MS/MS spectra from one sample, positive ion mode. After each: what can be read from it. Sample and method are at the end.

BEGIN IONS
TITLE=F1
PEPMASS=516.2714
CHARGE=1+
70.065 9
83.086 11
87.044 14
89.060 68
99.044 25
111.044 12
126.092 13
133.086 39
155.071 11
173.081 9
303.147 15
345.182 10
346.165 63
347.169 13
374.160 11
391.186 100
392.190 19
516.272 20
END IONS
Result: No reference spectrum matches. Ranked ion formulas (unconfirmed): C27H38N3O7+ 0.68. If right, neutral C27H37N3O7, [M+H]+. If C27H38N3O7+: fragment formulas: 391.186 C20H27N2O6+, 374.160 C20H24NO6+, 346.165 C19H24NO5+, 345.182 C19H25N2O4+, 173.081 C8H13O4+, 155.071 C8H11O3+, 126.092 C7H12NO+, 111.044 C6H7O2+, 99.044 C5H7O2+, 87.044 C4H7O2+, 83.086 C6H11+, 70.065 C4H8N+. It comes off at 2.5 min.

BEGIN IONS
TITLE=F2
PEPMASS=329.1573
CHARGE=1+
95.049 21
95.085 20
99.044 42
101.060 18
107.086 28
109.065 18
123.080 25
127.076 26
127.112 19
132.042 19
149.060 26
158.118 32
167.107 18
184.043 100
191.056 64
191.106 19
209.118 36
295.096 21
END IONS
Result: Tentative composition C14H26NaO7+. Another ion of the same compound would help confirm this. Confidence 0.87. It comes off at 2.9 min.
Peak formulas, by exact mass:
  m/z 95.049 C6H7O+
  m/z 95.085 C7H11+
  m/z 99.044 C5H7O2+
  m/z 101.060 C5H9O2+
  m/z 107.086 C8H11+
  m/z 109.065 C7H9O+
  m/z 123.080 C8H11O+
  m/z 127.076 C7H11O2+
  m/z 127.112 C8H15O+
  m/z 149.060 C9H9O2+
  m/z 167.107 C10H15O2+
  m/z 191.056 C7H11O6+
  m/z 191.106 C12H15O2+
  m/z 209.118 C12H17O3+

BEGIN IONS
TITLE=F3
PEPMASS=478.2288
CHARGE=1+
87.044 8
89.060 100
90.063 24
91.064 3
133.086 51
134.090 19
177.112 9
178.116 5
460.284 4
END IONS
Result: [M+NH4]+ of C21H32O11; a weak lead is CC(CCc1ccc(O)cc1)OC1OC(COC2OCC(O)(CO)C2O)C(O)C(O)C1O or something close to it. Confidence 0.69. It comes off at 2.6 min.
Peak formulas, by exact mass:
  m/z 87.044 C4H7O2+
  m/z 89.060 C4H9O2+
  m/z 133.086 C6H13O3+
  m/z 177.112 C8H17O4+
Chance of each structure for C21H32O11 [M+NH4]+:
  21% CC(CCc1ccc(O)cc1)OC1OC(COC2OCC(O)(CO)C2O)C(O)C(O)C1O
  79% other

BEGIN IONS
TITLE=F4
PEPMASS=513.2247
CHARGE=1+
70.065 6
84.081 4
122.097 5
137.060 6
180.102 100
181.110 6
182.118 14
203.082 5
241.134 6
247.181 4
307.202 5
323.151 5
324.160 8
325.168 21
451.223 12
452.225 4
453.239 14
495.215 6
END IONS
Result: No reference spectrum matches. Ranked ion formulas (unconfirmed): C27H33N2O8+ 0.36. Small ions: 137.060 C8H9O2+, 70.065 C4H8N+. It comes off at 2.5 min.

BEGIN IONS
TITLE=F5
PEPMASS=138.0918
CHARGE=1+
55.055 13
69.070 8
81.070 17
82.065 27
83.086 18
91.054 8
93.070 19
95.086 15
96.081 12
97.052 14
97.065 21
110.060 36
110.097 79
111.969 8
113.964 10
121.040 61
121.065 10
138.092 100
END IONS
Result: Tentative composition C8H12NO+. Confidence 0.85. It comes off at 2.6 min.
Peak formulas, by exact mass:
  m/z 55.055 C4H7+ (C4H5NO lost)
  m/z 69.070 C5H9+ (C3H3NO lost)
  m/z 81.070 C6H9+ (C2H3NO lost)
  m/z 82.065 C5H8N+ (C3H4O lost)
  m/z 83.086 C6H11+ (C2HNO lost)
  m/z 91.054 C7H7+ (CH5NO lost)
  m/z 93.070 C7H9+ (CH3NO lost)
  m/z 95.086 C7H11+ (HNCO lost)
  m/z 96.081 C6H10N+ (C2H2O lost)
  m/z 97.065 C6H9O+ (C2H3N lost)
  m/z 110.060 C6H8NO+ (C2H4 lost)
  m/z 110.097 C7H12N+ (CO lost)
  m/z 121.065 C8H9O+ (NH3 lost)
  m/z 138.092 precursor

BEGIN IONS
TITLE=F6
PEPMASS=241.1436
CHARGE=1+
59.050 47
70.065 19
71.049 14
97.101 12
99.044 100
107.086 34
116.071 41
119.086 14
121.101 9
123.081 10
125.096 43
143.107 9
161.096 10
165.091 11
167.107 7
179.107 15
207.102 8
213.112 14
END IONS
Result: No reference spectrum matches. No confident formula. Mass differences fit C2H4 to 213.112. Small ions: 167.107 C10H15O2+, 143.107 C8H15O2+, 125.096 C8H13O+, 123.081 C8H11O+, 121.101 C9H13+, 119.086 C9H11+, 107.086 C8H11+, 99.044 C5H7O2+, 97.101 C7H13+, 71.049 C4H7O+, 70.065 C4H8N+, 59.050 C3H7O+. Possible markers: 70.065 (proline immonium). It comes off at 2.7 min.

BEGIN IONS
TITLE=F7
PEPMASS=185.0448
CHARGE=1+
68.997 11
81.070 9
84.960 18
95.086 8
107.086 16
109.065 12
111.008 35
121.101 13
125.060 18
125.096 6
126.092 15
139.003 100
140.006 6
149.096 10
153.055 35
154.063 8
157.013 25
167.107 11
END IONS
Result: Tentative composition C8H9O5+. Confidence 0.53. It comes off at 2.7 min.
Peak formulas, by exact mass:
  m/z 68.997 C3HO2+
  m/z 111.008 C5H3O3+ (C3H6O2 lost)
  m/z 157.013 C6H5O5+ (C2H4 lost)
Chance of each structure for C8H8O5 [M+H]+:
  4% ethyl 4,6-dioxopyran-2-carboxylate, CCOC(=O)C1=CC(=O)CC(=O)O1
  4% ethyl (2E)-2-(4-hydroxy-5-oxofuran-2-ylidene)acetate, CCOC(=O)C=C1C=C(O)C(=O)O1
  3% ethyl 2-(2,5-dioxofuran-3-yl)acetate, CCOC(=O)CC1=CC(=O)OC1=O
  89% other

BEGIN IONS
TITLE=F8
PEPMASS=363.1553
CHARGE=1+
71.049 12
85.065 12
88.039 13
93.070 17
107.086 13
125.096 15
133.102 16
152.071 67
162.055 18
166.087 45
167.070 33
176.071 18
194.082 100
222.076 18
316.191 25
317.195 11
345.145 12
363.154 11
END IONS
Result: Ion C18H23N2O6+, likely [M+H]+ of C18H22N2O6; structure open. This scan alone may not settle the call. Confidence 0.79. It comes off at 2.8 min.
Peak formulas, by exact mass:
  m/z 71.049 C4H7O+
  m/z 85.065 C5H9O+
  m/z 88.039 C3H6NO2+
  m/z 93.070 C7H9+
  m/z 107.086 C8H11+
  m/z 125.096 C8H13O+
  m/z 133.102 C10H13+
  m/z 152.071 C8H10NO2+
  m/z 162.055 C9H8NO2+
  m/z 166.087 C9H12NO2+
  m/z 167.070 C9H11O3+
  m/z 176.071 C10H10NO2+
  m/z 194.082 C10H12NO3+
  m/z 222.076 C11H12NO4+
  m/z 345.145 C18H21N2O5+ (H2O lost)
  m/z 363.154 precursor

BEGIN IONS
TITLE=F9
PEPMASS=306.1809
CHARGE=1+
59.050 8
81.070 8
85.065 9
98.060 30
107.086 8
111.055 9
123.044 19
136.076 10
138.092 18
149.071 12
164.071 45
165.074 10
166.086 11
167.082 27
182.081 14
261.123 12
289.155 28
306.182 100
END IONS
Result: Ion C16H24N3O3+, likely [M+H]+ of C16H23N3O3; structure open. This scan alone may not settle the call. Confidence 0.72. It comes off at 2.7 min.
Peak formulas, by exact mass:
  m/z 59.050 C3H7O+
  m/z 81.070 C6H9+
  m/z 85.065 C5H9O+
  m/z 98.060 C5H8NO+
  m/z 107.086 C8H11+
  m/z 111.055 C5H7N2O+
  m/z 123.044 C7H7O2+
  m/z 136.076 C8H10NO+
  m/z 138.092 C8H12NO+
  m/z 149.071 C8H9N2O+
  m/z 164.071 C9H10NO2+
  m/z 166.086 C9H12NO2+
  m/z 167.082 C8H11N2O2+
  m/z 182.081 C9H12NO3+
  m/z 261.123 C14H17N2O3+ (C2H7N lost)
  m/z 289.155 C16H21N2O3+ (NH3 lost)
  m/z 306.182 precursor

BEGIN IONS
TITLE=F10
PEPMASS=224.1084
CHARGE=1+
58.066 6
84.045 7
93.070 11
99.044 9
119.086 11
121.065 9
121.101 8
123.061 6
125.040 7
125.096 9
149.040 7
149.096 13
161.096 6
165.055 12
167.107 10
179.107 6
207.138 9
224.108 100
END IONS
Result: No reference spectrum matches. No confident formula. Small ions: 58.066 C3H8N+. It comes off at 2.8 min.

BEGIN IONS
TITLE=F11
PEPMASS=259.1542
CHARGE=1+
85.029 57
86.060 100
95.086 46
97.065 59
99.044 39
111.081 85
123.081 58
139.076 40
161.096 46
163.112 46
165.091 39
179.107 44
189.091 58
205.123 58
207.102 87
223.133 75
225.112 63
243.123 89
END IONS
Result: Ion C13H23O5+, likely [M+H]+ of C13H22O5; structure open. Confidence 0.78. It comes off at 2.5 min.
Peak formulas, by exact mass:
  m/z 85.029 C4H5O2+
  m/z 95.086 C7H11+
  m/z 97.065 C6H9O+
  m/z 99.044 C5H7O2+
  m/z 111.081 C7H11O+
  m/z 123.081 C8H11O+
  m/z 139.076 C8H11O2+
  m/z 161.096 C11H13O+ (C2H10O4 lost)
  m/z 163.112 C11H15O+ (C2H8O4 lost)
  m/z 165.091 C10H13O2+ (C3H10O3 lost)
  m/z 179.107 C11H15O2+ (C2H8O3 lost)
  m/z 189.091 C12H13O2+ (CH10O3 lost)
  m/z 205.123 C13H17O2+ (3 H2O lost)
  m/z 207.102 C12H15O3+ (CH8O2 lost)
  m/z 223.133 C13H19O3+ (2 H2O lost)
  m/z 225.112 C12H17O4+ (CH6O lost)
  m/z 243.123 C12H19O5+ (CH4 lost)

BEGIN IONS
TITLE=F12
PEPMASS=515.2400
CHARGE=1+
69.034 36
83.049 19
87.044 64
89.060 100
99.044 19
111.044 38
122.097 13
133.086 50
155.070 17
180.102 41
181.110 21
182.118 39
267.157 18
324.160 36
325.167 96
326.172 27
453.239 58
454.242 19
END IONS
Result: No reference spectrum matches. Ranked ion formulas (unconfirmed): C27H35N2O8+ 0.53. If right, neutral C27H34N2O8, [M+H]+. If C27H35N2O8+: fragments: 453.239 C26H33N2O5+, 324.160 C20H22NO3+, 182.118 C10H16NO2+, 180.102 C10H14NO2+, 155.070 C8H11O3+, 122.097 C8H12N+, 111.044 C6H7O2+, 99.044 C5H7O2+, 87.044 C4H7O2+, 83.049 C5H7O+, 69.034 C4H5O+. It comes off at 2.7 min.

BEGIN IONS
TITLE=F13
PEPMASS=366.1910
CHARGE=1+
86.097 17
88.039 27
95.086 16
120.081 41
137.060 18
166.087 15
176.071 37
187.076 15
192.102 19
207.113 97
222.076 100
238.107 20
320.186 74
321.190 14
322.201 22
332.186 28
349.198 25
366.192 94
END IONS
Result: Tentative composition C19H28NO6+. Confidence 0.66. It comes off at 2.8 min.
Peak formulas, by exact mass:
  m/z 86.097 C5H12N+
  m/z 88.039 C3H6NO2+
  m/z 95.086 C7H11+
  m/z 120.081 C8H10N+
  m/z 137.060 C8H9O2+
  m/z 166.087 C9H12NO2+
  m/z 176.071 C10H10NO2+
  m/z 187.076 C12H11O2+
  m/z 192.102 C11H14NO2+
  m/z 222.076 C11H12NO4+
  m/z 238.107 C12H16NO4+
  m/z 320.186 C18H26NO4+ (CH2O2 lost)
  m/z 322.201 C18H28NO4+ (CO2 lost)
  m/z 366.192 precursor
Chance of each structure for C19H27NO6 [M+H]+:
  30% Harzianic acid, CCCC=CC=CC(O)=C1C(=O)C(CC(O)(C(=O)O)C(C)C)N(C)C1=O
  70% other

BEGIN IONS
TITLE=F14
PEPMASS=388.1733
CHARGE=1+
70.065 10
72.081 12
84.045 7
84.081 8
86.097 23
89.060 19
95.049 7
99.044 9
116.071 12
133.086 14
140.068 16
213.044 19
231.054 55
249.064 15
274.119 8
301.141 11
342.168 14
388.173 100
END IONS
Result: Tentative composition C19H27NNaO6+. Another ion of the same compound would help confirm this. Confidence 0.89. It comes off at 2.7 min.
Peak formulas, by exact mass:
  m/z 70.065 C4H8N+
  m/z 72.081 C4H10N+
  m/z 84.045 C4H6NO+
  m/z 84.081 C5H10N+
  m/z 86.097 C5H12N+
  m/z 89.060 C4H9O2+
  m/z 95.049 C6H7O+
  m/z 99.044 C5H7O2+
  m/z 116.071 C5H10NO2+
  m/z 133.086 C6H13O3+
  m/z 140.068 C5H11NNaO2+
  m/z 249.064 C12H11NO5+•
  m/z 274.119 C14H19NaO4+•
  m/z 301.141 C16H22NaO4+ (C3H5NO2 lost)
  m/z 342.168 C18H25NNaO4+ (CH2O2 lost)
  m/z 388.173 precursor

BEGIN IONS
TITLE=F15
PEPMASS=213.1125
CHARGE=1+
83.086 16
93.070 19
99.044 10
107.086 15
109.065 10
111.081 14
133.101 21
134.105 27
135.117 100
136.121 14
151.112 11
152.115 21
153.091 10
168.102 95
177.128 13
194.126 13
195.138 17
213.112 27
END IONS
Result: Ion C11H17O4+, likely [M+H]+ of C11H16O4; structure open. Confidence 0.75. It comes off at 2.6 min.
Peak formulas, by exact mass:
  m/z 83.086 C6H11+
  m/z 93.070 C7H9+
  m/z 99.044 C5H7O2+
  m/z 107.086 C8H11+
  m/z 109.065 C7H9O+
  m/z 111.081 C7H11O+
  m/z 133.101 C10H13+ (CH4O4 lost)
  m/z 135.117 C10H15+ (CH2O4 lost)
  m/z 151.112 C10H15O+ (CH2O3 lost)
  m/z 153.091 C9H13O2+ (C2H4O2 lost)
  m/z 213.112 precursor
Chance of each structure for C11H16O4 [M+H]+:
  15% 4-(3-hydroxypropyl)-2,6-dimethoxyphenol, COc1cc(CCCO)cc(OC)c1O
  85% other

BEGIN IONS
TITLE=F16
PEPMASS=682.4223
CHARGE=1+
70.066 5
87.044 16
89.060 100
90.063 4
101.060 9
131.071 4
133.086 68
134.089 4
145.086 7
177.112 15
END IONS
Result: Ion C29H64NO16+, likely [M+NH4]+ of C29H60O16; structure open. Confidence 0.78. It comes off at 2.8 min.
Peak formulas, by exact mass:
  m/z 87.044 C4H7O2+
  m/z 89.060 C4H9O2+
  m/z 101.060 C5H9O2+
  m/z 133.086 C6H13O3+
  m/z 145.086 C7H13O3+
  m/z 177.112 C8H17O4+
Chance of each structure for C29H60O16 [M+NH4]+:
  9% OCCOCCOCCOCCOCCOCCOCCOCC(O)COCCOCCOCCOCCOCCOCCO (in silico)
  5% COC(O)COCCOCCOCCOCCOCCOCCOCCOCCOCCOCCOCCOCCOCCO
  3% OCCOCCOCCOCCOCCOCCOCC(O)CC(O)COCCOCCOCCOCCOCCOCCO (in silico)
  83% other

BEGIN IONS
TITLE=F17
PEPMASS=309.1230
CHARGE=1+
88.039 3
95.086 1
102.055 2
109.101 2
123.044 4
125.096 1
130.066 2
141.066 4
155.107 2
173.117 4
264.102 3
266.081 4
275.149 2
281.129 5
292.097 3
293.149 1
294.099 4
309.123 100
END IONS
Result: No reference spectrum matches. Ranked ion formulas (unconfirmed): C18H17N2O3+ 0.68. If right, neutral C18H16N2O3, [M+H]+. If C18H17N2O3+: assigned ions: 292.097 C18H14NO3+, 281.129 C17H17N2O2+, 266.081 C16H12NO3+, 264.102 C17H14NO2+, 141.066 C6H9N2O2+, 130.066 C9H8N+, 123.044 C7H7O2+, 102.055 C4H8NO2+, 95.086 C7H11+, 88.039 C3H6NO2+. Mass differences fit NH3 to 292.097, CO to 281.129, CH3NO to 264.102. It comes off at 2.7 min.

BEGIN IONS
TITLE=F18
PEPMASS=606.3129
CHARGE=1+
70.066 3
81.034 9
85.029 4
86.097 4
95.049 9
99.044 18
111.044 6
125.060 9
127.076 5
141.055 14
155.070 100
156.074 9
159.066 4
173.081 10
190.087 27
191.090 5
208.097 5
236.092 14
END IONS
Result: Tentative composition C28H48NO13+. Confidence 0.71. It comes off at 2.5 min.
Peak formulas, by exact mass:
  m/z 81.034 C5H5O+
  m/z 95.049 C6H7O+
  m/z 99.044 C5H7O2+
  m/z 111.044 C6H7O2+
  m/z 125.060 C7H9O2+
  m/z 127.076 C7H11O2+
  m/z 141.055 C7H9O3+
  m/z 155.070 C8H11O3+
  m/z 173.081 C8H13O4+
  m/z 190.087 C11H12NO2+
  m/z 208.097 C11H14NO3+
  m/z 236.092 C12H14NO4+

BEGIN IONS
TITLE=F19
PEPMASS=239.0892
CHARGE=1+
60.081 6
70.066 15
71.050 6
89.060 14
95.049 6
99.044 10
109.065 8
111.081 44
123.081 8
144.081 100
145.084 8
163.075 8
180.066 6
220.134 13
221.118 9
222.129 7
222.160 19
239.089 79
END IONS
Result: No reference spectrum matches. No confident formula. Small ions: 144.081 C10H10N+, 123.081 C8H11O+, 111.081 C7H11O+, 109.065 C7H9O+, 99.044 C5H7O2+, 95.049 C6H7O+, 89.060 C4H9O2+, 71.050 C4H7O+, 70.066 C4H8N+, 60.081 C3H10N+. It comes off at 2.6 min.

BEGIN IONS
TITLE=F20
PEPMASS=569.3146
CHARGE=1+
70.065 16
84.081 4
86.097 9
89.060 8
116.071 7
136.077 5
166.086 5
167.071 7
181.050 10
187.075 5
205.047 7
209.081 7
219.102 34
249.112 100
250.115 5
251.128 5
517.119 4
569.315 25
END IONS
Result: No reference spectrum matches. No confident formula. Small ions: 136.077 C8H10NO+, 116.071 C5H10NO2+, 89.060 C4H9O2+, 86.097 C5H12N+, 70.065 C4H8N+. Possible markers: 70.065 (proline immonium). It comes off at 2.8 min.

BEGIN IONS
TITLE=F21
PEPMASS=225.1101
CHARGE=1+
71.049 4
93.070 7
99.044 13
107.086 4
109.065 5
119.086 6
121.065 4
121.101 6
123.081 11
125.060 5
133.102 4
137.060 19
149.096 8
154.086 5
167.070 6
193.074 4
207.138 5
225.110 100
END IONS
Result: Tentative composition C10H18NaO4+. The call may need more than this one scan. Confidence 0.67. It comes off at 2.5 min.
Peak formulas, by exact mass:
  m/z 71.049 C4H7O+
  m/z 93.070 C7H9+
  m/z 99.044 C5H7O2+
  m/z 107.086 C8H11+
  m/z 109.065 C7H9O+
  m/z 119.086 C9H11+
  m/z 121.065 C8H9O+
  m/z 121.101 C9H13+
  m/z 123.081 C8H11O+
  m/z 125.060 C7H9O2+
  m/z 133.102 C10H13+ (H5NaO4 lost)
  m/z 137.060 C8H9O2+ (C2H9NaO2 lost)
  m/z 149.096 C10H13O+ (H5NaO3 lost)
  m/z 225.110 precursor

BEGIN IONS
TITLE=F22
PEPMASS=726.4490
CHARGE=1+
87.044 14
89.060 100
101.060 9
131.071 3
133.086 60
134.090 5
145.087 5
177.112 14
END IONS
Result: Ion C31H68NO17+, likely [M+NH4]+ of C31H64O17; structure open. Class: Glycerolipids. Confidence 0.81. It comes off at 2.8 min.
Peak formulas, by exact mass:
  m/z 87.044 C4H7O2+
  m/z 89.060 C4H9O2+
  m/z 101.060 C5H9O2+
  m/z 133.086 C6H13O3+
  m/z 145.087 C7H13O3+
  m/z 177.112 C8H17O4+
Chance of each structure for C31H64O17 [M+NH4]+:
  7% OCCOCCOCCOCCOCCOCCOCCOCC(O)COCCOCCOCCOCCOCCOCCOCCO (in silico)
  3% OCCOCCOCCOCCOCCOCCOCCOCCOCC(O)COCCOCCOCCOCCOCCOCCO (in silico)
  90% other

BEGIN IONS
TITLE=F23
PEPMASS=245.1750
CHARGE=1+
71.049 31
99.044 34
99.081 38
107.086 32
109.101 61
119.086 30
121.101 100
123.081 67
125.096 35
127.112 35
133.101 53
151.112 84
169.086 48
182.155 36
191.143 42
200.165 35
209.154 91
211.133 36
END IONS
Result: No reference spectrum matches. No confident formula. Mass differences fit 2 H2O to 209.154, 3 H2O to 191.143. Small ions: 127.112 C8H15O+, 125.096 C8H13O+, 109.101 C8H13+, 99.081 C6H11O+, 99.044 C5H7O2+, 71.049 C4H7O+. It comes off at 2.7 min.

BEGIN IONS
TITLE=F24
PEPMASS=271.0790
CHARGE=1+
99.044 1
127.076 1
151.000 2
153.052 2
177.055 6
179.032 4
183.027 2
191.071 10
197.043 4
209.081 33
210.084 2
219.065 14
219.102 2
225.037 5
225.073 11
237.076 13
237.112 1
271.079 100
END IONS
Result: Ion C10H16NaO7+, likely [M+Na]+ of C10H16O7; structure open. It comes off at 2.7 min.

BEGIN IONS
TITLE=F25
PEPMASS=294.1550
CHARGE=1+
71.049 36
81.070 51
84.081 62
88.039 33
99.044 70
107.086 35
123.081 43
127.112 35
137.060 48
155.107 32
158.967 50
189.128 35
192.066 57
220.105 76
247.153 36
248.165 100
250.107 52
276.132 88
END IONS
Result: Tentative composition C12H24NO7+. Another ion of the same compound would help confirm this. Confidence 0.83. It comes off at 2.7 min.
Peak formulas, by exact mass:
  m/z 71.049 C4H7O+
  m/z 81.070 C6H9+
  m/z 84.081 C5H10N+
  m/z 88.039 C3H6NO2+
  m/z 99.044 C5H7O2+
  m/z 107.086 C8H11+
  m/z 123.081 C8H11O+
  m/z 127.112 C8H15O+
  m/z 137.060 C8H9O2+
  m/z 155.107 C9H15O2+
  m/z 192.066 C10H10NO3+

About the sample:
Organism or sample type: Homo sapiens
Acquired on: Q Exactive
Study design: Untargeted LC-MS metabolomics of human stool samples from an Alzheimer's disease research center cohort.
Material: stool
Data set: U19 Stanford ADRC Samples
